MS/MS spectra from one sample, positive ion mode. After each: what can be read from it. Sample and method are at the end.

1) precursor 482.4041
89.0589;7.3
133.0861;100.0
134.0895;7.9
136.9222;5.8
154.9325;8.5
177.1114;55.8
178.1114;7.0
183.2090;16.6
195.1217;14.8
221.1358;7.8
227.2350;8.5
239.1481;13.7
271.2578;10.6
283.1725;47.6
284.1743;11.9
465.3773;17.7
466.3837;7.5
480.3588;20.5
Ion C25H56NO7+, likely [M+NH4]+ of C25H52O7; structure open. Observed at 537 s.
Peak formulas, by exact mass: 183.2090: C13H27+ | 195.1217: C8H19O5+ | 227.2350: C15H31O+ | 239.1481: C10H23O6+ | 283.1725: C12H27O7+ | 465.3773: C25H53O7+ (NH3 lost)
Ranked candidates for C25H52O7 [M+NH4]+: CCCCCCCCCCCCCOCCOCCOCCOCCOCCOCCO 24% | CCCCCCCCCCCC(C)OCCOCCOCCOCCOCCOCCO (in silico) 8% | not listed 68%

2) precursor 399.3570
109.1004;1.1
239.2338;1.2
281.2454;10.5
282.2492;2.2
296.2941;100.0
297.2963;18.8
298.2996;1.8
Likely pendecamaine, CCCCCCCCCCCCCCCC(=O)NCCC[N+](C)(C)CC(=O)[O-] or a close isomer (C23H46N2O3, [M+H]+). Observed at 450 s.
Peak formulas, by exact mass: 281.2454: C18H33O2+ | 296.2941: C19H38NO+
Ranked candidates for C23H46N2O3 [M+H]+: pendecamaine, CCCCCCCCCCCCCCCC(=O)NCCC[N+](C)(C)CC(=O)[O-] 80% | not listed 20%

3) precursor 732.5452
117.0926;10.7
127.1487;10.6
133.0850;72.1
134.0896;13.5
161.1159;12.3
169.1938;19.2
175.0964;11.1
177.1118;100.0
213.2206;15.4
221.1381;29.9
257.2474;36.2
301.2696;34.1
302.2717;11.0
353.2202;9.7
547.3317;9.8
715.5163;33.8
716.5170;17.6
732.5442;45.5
Likely CCCCCCCCCCCCOCCOCCOCCOCCOCCOCCOCCOCCOCCOCCOCCOCCO or a close isomer (C36H74O13, [M+NH4]+). Observed at 499 s.
Peak formulas, by exact mass: 117.0926: C6H13O2+ | 127.1487: C9H19+ | 133.0850: C6H13O3+ | 161.1159: C8H17O3+ | 169.1938: C12H25+ | 175.0964: C8H15O4+ | 213.2206: C14H29O+ | 221.1381: C10H21O5+ | 257.2474: C16H33O2+ | 547.3317: C24H51O13+ | 715.5163: C36H75O13+ (NH3 lost) | 716.5170: C35H74NO13+ (CH4 lost) | 732.5442: C36H78NO13+ precursor
Ranked candidates for C36H74O13 [M+NH4]+: CCCCCCCCCCCCOCCOCCOCCOCCOCCOCCOCCOCCOCCOCCOCCOCCO 75% | not listed 25%

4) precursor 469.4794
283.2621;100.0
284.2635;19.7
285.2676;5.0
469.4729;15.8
Best ion formula, uncertain: C30H62NO2+. The selected precursor is its M+1 isotope peak. Observed at 657 s.

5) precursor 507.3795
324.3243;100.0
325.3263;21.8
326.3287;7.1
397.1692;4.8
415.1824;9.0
Likely CCCCCCCCCCCCCCCCCC(=O)NCCC[N+](C)(C)CC(O)CS(=O)(=O)[O-] or a close isomer (C26H54N2O5S, [M+H]+). Observed at 489 s.
Peak formulas, by exact mass: 324.3243: C21H42NO+
Ranked candidates for C26H54N2O5S [M+H]+: CCCCCCCCCCCCCCCCCC(=O)NCCC[N+](C)(C)CC(O)CS(=O)(=O)[O-] 73% | not listed 27%

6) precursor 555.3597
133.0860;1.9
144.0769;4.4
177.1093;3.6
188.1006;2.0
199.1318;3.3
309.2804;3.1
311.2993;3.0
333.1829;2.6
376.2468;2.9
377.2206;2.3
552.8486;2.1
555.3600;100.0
Best ion formula, uncertain: C32H52NaO6+. A better scan would help confirm this. Observed at 566 s.

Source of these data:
Organism listed for the study: Homo sapiens
Instrument: maXis
Health: no asthma
Material: child mattress dust
Dataset: Mattress Dust
MassIVE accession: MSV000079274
